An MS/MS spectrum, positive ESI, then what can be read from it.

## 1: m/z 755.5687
59.011 34
120.088 49
127.039 42 <C6H7O3+>
145.077 49
236.093 44 <C15H12N2O+•>
361.266 49
362.277 92
363.276 100 <C18H40N2O3P+>
394.294 80 <C23H40NO4+>
497.677 50
What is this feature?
Ion formula probably C42H80N2O7P+.

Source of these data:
Organism or sample type: Homo sapiens
Instrument: Thermo Q Exactive Orbitrap
Study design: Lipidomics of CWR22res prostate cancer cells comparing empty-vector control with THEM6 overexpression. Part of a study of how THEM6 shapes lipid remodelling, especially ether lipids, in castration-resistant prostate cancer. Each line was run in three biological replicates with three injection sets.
Run details: strain: CWR22res; extract: butanol-methanol 1:1; genotype: THEM6 overexpression; material: prostate cancer cells; chromatography: Reversed phase; Acquity CSH C18 (100 x 2.1mm, 1.7um)
Study: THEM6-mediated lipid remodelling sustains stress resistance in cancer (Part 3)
